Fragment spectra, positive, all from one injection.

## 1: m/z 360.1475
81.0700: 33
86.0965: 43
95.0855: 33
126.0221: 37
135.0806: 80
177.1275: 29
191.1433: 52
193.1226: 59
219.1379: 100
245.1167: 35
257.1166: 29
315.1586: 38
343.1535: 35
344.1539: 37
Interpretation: C16H26NO6S+; most likely C16H25NO6S as [M+H]+. No structure assigned. A better scan would help confirm this. Estimated probability 0.77. It comes off at 3.0 min.
Chance of each structure for C16H25NO6S [M+H]+: 14% COc1cc(CCCCCCC(=O)NCCS(=O)(=O)O)ccc1O (in silico); 86% other
Peak assignments: 81.0700: C6H9+; 86.0965: C5H12N+; 95.0855: C7H11+; 126.0221: C2H8NO3S+; 135.0806: C9H11O+; 177.1275: C12H17O+; 191.1433: C13H19O+; 193.1226: C12H17O2+; 219.1379: C14H19O2+; 245.1167: C15H17O3+; 257.1166: C16H17O3+

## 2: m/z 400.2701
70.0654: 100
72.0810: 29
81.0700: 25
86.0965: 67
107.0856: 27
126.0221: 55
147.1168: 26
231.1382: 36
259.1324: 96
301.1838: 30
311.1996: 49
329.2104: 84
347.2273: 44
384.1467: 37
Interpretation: Ion formula probably C21H38NO6+. Class: Steroids and steroid derivatives. A better scan would help confirm this. Estimated probability 0.90. It comes off at 3.0 min.
Peak assignments: 81.0700: C6H9+; 107.0856: C8H11+; 147.1168: C11H15+; 311.1996: C21H27O2+; 329.2104: C21H29O3+

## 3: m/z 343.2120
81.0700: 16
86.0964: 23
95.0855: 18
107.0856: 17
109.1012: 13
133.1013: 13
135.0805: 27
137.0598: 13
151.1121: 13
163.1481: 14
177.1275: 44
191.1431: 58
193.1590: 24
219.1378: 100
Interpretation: Formula candidates: C19H27N4O2+ 0.32. Precursor loses C6H12O6 to 163.1481. Small ions: 163.1481 C12H19+, 133.1013 C10H13+, 109.1012 C8H13+, 107.0856 C8H11+, 95.0855 C7H11+, 86.0964 C5H12N+, 81.0700 C6H9+. Often a marker: 86.0964 (leucine or isoleucine immonium); isomers are possible. It comes off at 3.0 min.

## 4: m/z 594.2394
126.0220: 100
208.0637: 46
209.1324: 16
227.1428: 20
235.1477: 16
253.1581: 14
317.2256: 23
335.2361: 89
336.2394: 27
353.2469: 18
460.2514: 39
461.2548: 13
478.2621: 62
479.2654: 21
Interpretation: C26H44NO10S2+; most likely C26H43NO10S2 as [M+H]+. No structure assigned. Class: Steroids and steroid derivatives. Estimated probability 0.75. It comes off at 3.0 min.
Peak assignments: 126.0220: C2H8NO3S+; 208.0637: C7H14NO4S+; 209.1324: C16H17+; 227.1428: C16H19O+; 235.1477: C18H19+; 253.1581: C18H21O+; 317.2256: C24H29+; 335.2361: C24H31O+; 353.2469: C24H33O2+; 460.2514: C22H38NO9+

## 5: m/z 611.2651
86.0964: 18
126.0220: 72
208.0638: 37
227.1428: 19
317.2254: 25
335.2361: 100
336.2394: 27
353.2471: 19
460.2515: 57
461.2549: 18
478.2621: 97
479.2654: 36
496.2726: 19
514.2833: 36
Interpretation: C26H47N2O10S2+; most likely C26H43NO10S2 as [M+NH4]+. No structure assigned. Class: Steroids and steroid derivatives. Estimated probability 0.84. It comes off at 3.0 min.
Peak assignments: 86.0964: C5H12N+; 126.0220: C2H8NO3S+; 208.0638: C7H14NO4S+; 227.1428: C16H19O+; 460.2515: C22H38NO9+; 496.2726: C23H46NO6S2+; 514.2833: C26H44NO7S+

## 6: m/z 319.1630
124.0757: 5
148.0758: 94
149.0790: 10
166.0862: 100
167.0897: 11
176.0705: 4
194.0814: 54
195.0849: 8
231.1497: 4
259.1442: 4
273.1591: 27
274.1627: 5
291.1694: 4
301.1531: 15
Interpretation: Formula candidates: C17H23N2O4+ 0.46. Precursor loses H2O to 301.1531, CH2O2 to 273.1591. It comes off at 3.0 min.

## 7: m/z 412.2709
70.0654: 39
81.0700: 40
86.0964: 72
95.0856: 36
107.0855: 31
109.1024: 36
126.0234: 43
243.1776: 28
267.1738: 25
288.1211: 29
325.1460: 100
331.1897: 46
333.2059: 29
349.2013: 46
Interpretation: Ion formula probably C22H38NO6+. It comes off at 3.0 min.

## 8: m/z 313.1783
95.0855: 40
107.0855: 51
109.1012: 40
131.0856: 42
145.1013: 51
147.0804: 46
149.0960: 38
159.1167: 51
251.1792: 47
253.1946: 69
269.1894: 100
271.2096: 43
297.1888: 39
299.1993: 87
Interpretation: Ion formula C20H25O3+; adduct and structure open. A better scan would help confirm this. Estimated probability 0.93. It comes off at 3.0 min.
Peak assignments: 95.0855: C7H11+; 107.0855: C8H11+; 109.1012: C8H13+; 131.0856: C10H11+; 145.1013: C11H13+; 147.0804: C10H11O+; 149.0960: C10H13O+; 159.1167: C12H15+; 251.1792: C19H23+; 269.1894: C19H25O+

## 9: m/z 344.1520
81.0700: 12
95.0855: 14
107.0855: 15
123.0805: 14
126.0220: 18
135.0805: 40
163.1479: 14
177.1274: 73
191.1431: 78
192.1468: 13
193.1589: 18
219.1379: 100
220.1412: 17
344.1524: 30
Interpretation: C16H26NO5S+; most likely C16H25NO5S as [M+H]+. No structure assigned. Estimated probability 0.85. It comes off at 3.0 min.
Peak assignments: 81.0700: C6H9+; 95.0855: C7H11+; 107.0855: C8H11+; 123.0805: C8H11O+; 126.0220: C2H8NO3S+; 135.0805: C9H11O+; 163.1479: C12H19+; 177.1274: C12H17O+; 191.1431: C13H19O+; 193.1589: C13H21O+; 219.1379: C14H19O2+; 344.1524: precursor

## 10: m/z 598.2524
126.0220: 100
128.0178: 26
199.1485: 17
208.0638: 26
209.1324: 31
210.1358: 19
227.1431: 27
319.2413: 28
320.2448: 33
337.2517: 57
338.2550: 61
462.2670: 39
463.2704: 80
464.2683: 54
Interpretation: Not annotated. It comes off at 3.1 min.

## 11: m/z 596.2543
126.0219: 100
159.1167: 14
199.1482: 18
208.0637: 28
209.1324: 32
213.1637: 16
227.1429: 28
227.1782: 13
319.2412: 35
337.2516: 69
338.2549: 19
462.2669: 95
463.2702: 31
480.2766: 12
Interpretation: [M+H]+ of C26H45NO10S2; a weak lead is 3-Sulfocholyltaurine, CC(CCC(=O)NCCS(=O)(=O)O)C1CCC2C3C(O)CC4CC(OS(=O)(=O)O)CCC4(C)C3CC(O)C12C or something close to it. Class: Steroids and steroid derivatives. Estimated probability 0.52. It comes off at 3.1 min.
Chance of each structure for C26H45NO10S2 [M+H]+: 40% 3-Sulfocholyltaurine, CC(CCC(=O)NCCS(=O)(=O)O)C1CCC2C3C(O)CC4CC(OS(=O)(=O)O)CCC4(C)C3CC(O)C12C; 13% CC(CCC(=O)NCCS(=O)(=O)O)C1CCC2C3C(OS(=O)(=O)O)CC4CC(O)CCC4(C)C3CC(O)C12C; 6% CC(CCC(=O)NCCS(=O)(=O)O)C1CCC2C3C(OS(=O)(=O)O)C(O)C4CC(O)CCC4(C)C3CCC12C; 41% other
Peak assignments: 126.0219: C2H8NO3S+; 159.1167: C12H15+; 199.1482: C15H19+; 208.0637: C7H14NO4S+; 209.1324: C16H17+; 213.1637: C16H21+; 227.1429: C16H19O+; 227.1782: C17H23+; 319.2412: C24H31+; 337.2516: C24H33O+; 462.2669: C22H40NO9+

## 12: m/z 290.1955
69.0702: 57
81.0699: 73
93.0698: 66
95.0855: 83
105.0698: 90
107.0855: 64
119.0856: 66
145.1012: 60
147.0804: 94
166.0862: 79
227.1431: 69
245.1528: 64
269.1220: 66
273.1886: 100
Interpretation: C14H28NO5+; most likely C14H24O5 as [M+NH4]+. No structure assigned. A better scan would help confirm this. Estimated probability 0.83. It comes off at 3.1 min.
Peak assignments: 69.0702: C5H9+; 81.0699: C6H9+; 93.0698: C7H9+; 95.0855: C7H11+; 105.0698: C8H9+; 107.0855: C8H11+; 119.0856: C9H11+; 145.1012: C11H13+; 147.0804: C10H11O+

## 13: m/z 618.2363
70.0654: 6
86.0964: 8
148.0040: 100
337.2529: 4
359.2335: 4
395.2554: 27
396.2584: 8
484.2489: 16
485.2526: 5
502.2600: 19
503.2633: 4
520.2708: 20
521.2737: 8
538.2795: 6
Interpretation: [M+Na]+ of C26H45NO10S2; a weak lead is 3-Sulfocholyltaurine, CC(CCC(=O)NCCS(=O)(=O)O)C1CCC2C3C(O)CC4CC(OS(=O)(=O)O)CCC4(C)C3CC(O)C12C or something close to it. Class: Steroids and steroid derivatives. Estimated probability 0.52. It comes off at 3.1 min.
Chance of each structure for C26H45NO10S2 [M+Na]+: 14% 3-Sulfocholyltaurine, CC(CCC(=O)NCCS(=O)(=O)O)C1CCC2C3C(O)CC4CC(OS(=O)(=O)O)CCC4(C)C3CC(O)C12C; 9% CC(CCC(=O)NCCS(=O)(=O)O)C1CCC2C3C(OS(=O)(=O)O)CC4CC(O)CCC4(C)C3CC(O)C12C; 7% CC(CCC(=O)NCCS(=O)(=O)O)C1CCC2C3C(OS(=O)(=O)O)C(O)C4CC(O)CCC4(C)C3CCC12C; 70% other
Peak assignments: 70.0654: C4H8N+; 86.0964: C5H12N+; 520.2708: C26H43NNaO6S+; 538.2795: C26H45NNaO7S+

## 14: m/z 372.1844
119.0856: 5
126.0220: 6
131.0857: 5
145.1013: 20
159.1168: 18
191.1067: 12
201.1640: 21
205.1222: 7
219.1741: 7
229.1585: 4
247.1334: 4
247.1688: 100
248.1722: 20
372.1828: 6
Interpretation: Ion formula probably C18H30NO5S+. Estimated probability 0.54. It comes off at 3.1 min.
Peak assignments: 119.0856: C9H11+; 126.0220: C2H8NO3S+; 131.0857: C10H11+; 145.1013: C11H13+; 159.1168: C12H15+; 191.1067: C12H15O2+; 201.1640: C15H21+; 205.1222: C13H17O2+; 219.1741: C15H23O+; 229.1585: C16H21O+; 247.1334: C15H19O3+; 247.1688: C16H23O2+; 372.1828: precursor

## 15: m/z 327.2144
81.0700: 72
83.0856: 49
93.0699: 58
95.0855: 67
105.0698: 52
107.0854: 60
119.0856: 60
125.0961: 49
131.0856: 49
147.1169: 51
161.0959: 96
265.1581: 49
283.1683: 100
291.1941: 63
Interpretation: Ion formula probably C18H31O5+. Estimated probability 0.56. It comes off at 3.1 min.
Peak assignments: 81.0700: C6H9+; 83.0856: C6H11+; 93.0699: C7H9+; 95.0855: C7H11+; 105.0698: C8H9+; 107.0854: C8H11+; 119.0856: C9H11+; 125.0961: C8H13O+; 131.0856: C10H11+; 147.1169: C11H15+; 161.0959: C11H13O+; 291.1941: C18H27O3+

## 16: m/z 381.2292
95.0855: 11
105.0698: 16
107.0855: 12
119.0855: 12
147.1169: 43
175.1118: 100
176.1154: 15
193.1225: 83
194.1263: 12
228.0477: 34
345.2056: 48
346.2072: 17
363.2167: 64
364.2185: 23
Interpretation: C21H33O6+; most likely C21H32O6 as [M+H]+. No structure assigned. Estimated probability 0.74. It comes off at 3.1 min.
Peak assignments: 95.0855: C7H11+; 105.0698: C8H9+; 107.0855: C8H11+; 119.0855: C9H11+; 147.1169: C11H15+; 175.1118: C12H15O+; 193.1225: C12H17O2+; 345.2056: C21H29O4+; 363.2167: C21H31O5+

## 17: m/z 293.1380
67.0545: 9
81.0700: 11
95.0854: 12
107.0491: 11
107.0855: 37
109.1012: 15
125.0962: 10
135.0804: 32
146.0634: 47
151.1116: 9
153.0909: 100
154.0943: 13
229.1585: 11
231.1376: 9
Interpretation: C16H21O5+; most likely C16H20O5 as [M+H]+. No structure assigned. Estimated probability 0.71. It comes off at 3.2 min.
Peak assignments: 67.0545: C5H7+; 81.0700: C6H9+; 95.0854: C7H11+; 107.0491: C7H7O+; 107.0855: C8H11+; 109.1012: C8H13+; 125.0962: C8H13O+; 135.0804: C9H11O+; 151.1116: C10H15O+; 153.0909: C9H13O2+; 231.1376: C15H19O2+

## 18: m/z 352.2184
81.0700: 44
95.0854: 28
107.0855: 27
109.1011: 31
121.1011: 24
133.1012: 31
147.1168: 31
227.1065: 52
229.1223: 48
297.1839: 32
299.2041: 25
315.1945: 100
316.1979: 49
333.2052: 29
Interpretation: Reads as calcium adduct ion (CaC15H38NO3S+). Estimated probability 0.51. It comes off at 3.2 min.

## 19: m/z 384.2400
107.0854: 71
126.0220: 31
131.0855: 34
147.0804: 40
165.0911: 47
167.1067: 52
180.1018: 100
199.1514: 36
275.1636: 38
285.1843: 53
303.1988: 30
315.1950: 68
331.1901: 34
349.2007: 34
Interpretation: Ion formula C20H34NO6+; adduct and structure open. A better scan would help confirm this. Estimated probability 0.92. It comes off at 3.2 min.
Peak assignments: 107.0854: C8H11+; 131.0855: C10H11+; 147.0804: C10H11O+; 165.0911: C10H13O2+; 167.1067: C10H15O2+; 180.1018: C10H14NO2+; 275.1636: C17H23O3+; 285.1843: C19H25O2+; 331.1901: C20H27O4+; 349.2007: C20H29O5+

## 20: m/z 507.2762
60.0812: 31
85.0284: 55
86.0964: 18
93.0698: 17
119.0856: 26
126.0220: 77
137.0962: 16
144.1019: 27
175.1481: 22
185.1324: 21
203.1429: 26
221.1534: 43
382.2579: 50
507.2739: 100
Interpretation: C23H43N2O8S+; most likely C23H42N2O8S as [M+H]+. No structure assigned. Estimated probability 0.78. It comes off at 3.2 min.
Chance of each structure for C23H42N2O8S [M+H]+: 11% C[N+](C)(C)CC(CC(=O)[O-])OC(=O)CCCCCCCC=CCCCC(=O)NCCS(=O)(=O)O (in silico); 89% other
Peak assignments: 60.0812: C3H10N+; 85.0284: C4H5O2+; 86.0964: C5H12N+; 93.0698: C7H9+; 119.0856: C9H11+; 126.0220: C2H8NO3S+; 137.0962: C9H13O+; 144.1019: C7H14NO2+; 175.1481: C13H19+; 185.1324: C14H17+; 203.1429: C14H19O+; 221.1534: C14H21O2+; 382.2579: C21H36NO5+; 507.2739: precursor

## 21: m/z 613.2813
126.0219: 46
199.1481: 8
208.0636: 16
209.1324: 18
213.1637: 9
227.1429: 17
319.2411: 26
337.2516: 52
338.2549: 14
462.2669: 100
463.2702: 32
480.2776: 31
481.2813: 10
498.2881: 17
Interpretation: [M+NH4]+ of C26H45NO10S2; a weak lead is 3-Sulfocholyltaurine, CC(CCC(=O)NCCS(=O)(=O)O)C1CCC2C3C(O)CC4CC(OS(=O)(=O)O)CCC4(C)C3CC(O)C12C or something close to it. Class: Steroids and steroid derivatives. Estimated probability 0.52. It comes off at 3.2 min.
Chance of each structure for C26H45NO10S2 [M+NH4]+: 28% 3-Sulfocholyltaurine, CC(CCC(=O)NCCS(=O)(=O)O)C1CCC2C3C(O)CC4CC(OS(=O)(=O)O)CCC4(C)C3CC(O)C12C; 14% CC(CCC(=O)NCCS(=O)(=O)O)C1CCC2C3C(OS(=O)(=O)O)CC4CC(O)CCC4(C)C3CC(O)C12C; 3% CC(CCC(=O)NCCS(=O)(=O)O)C1CCC2C3C(O)CC4CC(O)CCC4(C)C3CC(OS(=O)(=O)O)C12C (in silico); 55% other
Peak assignments: 126.0219: C2H8NO3S+; 199.1481: C15H19+; 208.0636: C7H14NO4S+; 213.1637: C16H21+; 227.1429: C16H19O+; 462.2669: C22H40NO9+; 498.2881: C23H48NO6S2+

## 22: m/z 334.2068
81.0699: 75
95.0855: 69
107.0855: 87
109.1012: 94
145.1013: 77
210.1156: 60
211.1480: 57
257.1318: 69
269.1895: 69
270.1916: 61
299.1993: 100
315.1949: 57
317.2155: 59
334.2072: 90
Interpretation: Ion formula probably C20H29O4+. What was isolated is the M+1 isotope of that ion. Estimated probability 0.77. It comes off at 3.2 min.

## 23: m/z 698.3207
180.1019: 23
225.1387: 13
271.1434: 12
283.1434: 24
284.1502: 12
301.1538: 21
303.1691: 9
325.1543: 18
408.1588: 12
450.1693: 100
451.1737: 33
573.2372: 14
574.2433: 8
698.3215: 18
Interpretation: C35H48N5O8S+; most likely C35H47N5O8S as [M+H]+. No structure assigned. Class: Tetrapyrroles and derivatives. Estimated probability 0.85. It comes off at 3.2 min.
Peak assignments: 180.1019: C10H14NO2+; 408.1588: C19H26N3O5S+; 573.2372: C28H37N4O7S+; 698.3215: precursor

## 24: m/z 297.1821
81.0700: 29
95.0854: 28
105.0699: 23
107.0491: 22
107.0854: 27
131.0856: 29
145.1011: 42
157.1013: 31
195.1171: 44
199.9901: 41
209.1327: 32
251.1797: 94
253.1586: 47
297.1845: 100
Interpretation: Ion formula probably C20H25O2+. A better scan would help confirm this. Estimated probability 0.85. It comes off at 3.2 min.
Peak assignments: 81.0700: C6H9+; 95.0854: C7H11+; 105.0699: C8H9+; 107.0491: C7H7O+; 107.0854: C8H11+; 131.0856: C10H11+; 145.1011: C11H13+; 157.1013: C12H13+; 195.1171: C15H15+; 209.1327: C16H17+; 251.1797: C19H23+; 253.1586: C18H21O+; 297.1845: precursor

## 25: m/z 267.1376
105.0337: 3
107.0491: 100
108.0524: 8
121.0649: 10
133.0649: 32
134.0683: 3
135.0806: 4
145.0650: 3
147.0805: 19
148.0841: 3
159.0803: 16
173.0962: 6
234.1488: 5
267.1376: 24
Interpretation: C18H19O2+; most likely C18H18O2 as [M+H]+. No structure assigned. Estimated probability 0.78. It comes off at 3.2 min.
Chance of each structure for C18H18O2 [M+H]+: 8% 4b,5,6,10b,11,12-hexahydrochrysene-2,8-diol, Oc1ccc2c(c1)CCC1c3ccc(O)cc3CCC21; 5% Oc1ccc2c(c1)CCC1(C2)Cc2ccc(O)cc2C1; 4% Oc1ccc2c(c1)CC1(CC2)Cc2ccc(O)cc2C1; 83% other
Peak assignments: 107.0491: C7H7O+; 121.0649: C8H9O+; 133.0649: C9H9O+; 135.0806: C9H11O+; 147.0805: C10H11O+; 159.0803: C11H11O+; 173.0962: C12H13O+; 267.1376: precursor

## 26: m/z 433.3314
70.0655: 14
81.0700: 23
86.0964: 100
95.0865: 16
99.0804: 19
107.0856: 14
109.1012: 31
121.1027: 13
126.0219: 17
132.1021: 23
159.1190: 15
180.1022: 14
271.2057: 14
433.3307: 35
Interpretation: Small ions: 109.1012 C8H13+, 107.0856 C8H11+, 95.0865 C7H11+, 86.0964 C5H12N+, 81.0700 C6H9+, 70.0655 C4H8N+. Often a marker: 86.0964 (leucine or isoleucine immonium); isomers are possible. It comes off at 3.2 min.

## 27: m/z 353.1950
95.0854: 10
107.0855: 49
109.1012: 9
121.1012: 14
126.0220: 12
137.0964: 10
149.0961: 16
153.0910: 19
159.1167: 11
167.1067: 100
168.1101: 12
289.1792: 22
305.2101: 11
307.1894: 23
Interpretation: C19H29O6+; most likely C19H28O6 as [M+H]+. No structure assigned. Estimated probability 0.76. It comes off at 3.3 min.
Peak assignments: 95.0854: C7H11+; 107.0855: C8H11+; 109.1012: C8H13+; 121.1012: C9H13+; 137.0964: C9H13O+; 149.0961: C10H13O+; 153.0910: C9H13O2+; 159.1167: C12H15+; 167.1067: C10H15O2+; 289.1792: C18H25O3+; 307.1894: C18H27O4+

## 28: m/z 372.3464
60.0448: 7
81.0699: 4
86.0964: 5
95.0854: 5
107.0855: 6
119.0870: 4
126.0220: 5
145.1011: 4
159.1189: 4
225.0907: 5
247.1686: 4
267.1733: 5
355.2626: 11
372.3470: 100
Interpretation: Ion formula probably C22H46NO3+. A better scan would help confirm this. Estimated probability 0.86. It comes off at 3.3 min.
Peak assignments: 60.0448: C2H6NO+; 81.0699: C6H9+; 86.0964: C5H12N+; 95.0854: C7H11+; 107.0855: C8H11+; 145.1011: C11H13+; 372.3470: precursor

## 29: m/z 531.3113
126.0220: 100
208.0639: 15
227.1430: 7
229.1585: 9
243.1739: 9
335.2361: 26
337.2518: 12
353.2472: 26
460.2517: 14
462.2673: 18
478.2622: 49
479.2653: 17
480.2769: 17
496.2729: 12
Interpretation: Ion formula probably C26H47N2O7S+. Class: Steroids and steroid derivatives. Estimated probability 0.67. It comes off at 3.3 min.
Chance of each structure for C26H43NO7S [M+NH4]+: 14% CC(CCC(=O)NCCS(=O)(=O)O)C1CCC2C3C(=O)C(O)C4CC(O)CCC4(C)C3CCC12C (in silico); 86% other
Peak assignments: 126.0220: C2H8NO3S+; 208.0639: C7H14NO4S+; 227.1430: C16H19O+; 229.1585: C16H21O+; 243.1739: C17H23O+; 460.2517: C26H38NO4S+; 478.2622: C26H40NO5S+; 496.2729: C26H42NO6S+

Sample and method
Source: Mus musculus
Acquired on: Q-Exactive
Preparation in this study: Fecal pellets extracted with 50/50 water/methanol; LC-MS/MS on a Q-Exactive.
Run details: time: collection 5; latitude and longitude as deposited: 32.84 N, 117.26 W; medium: high-fat diet; dose: 4 weeks; genotype: LDLR knockout; treatment: intermittent hypoxia (IHH); setting: In chamber; cage: 9; material: feces; extract: 50/50 water/methanol
Dataset: Mouse Fecal Metabolites
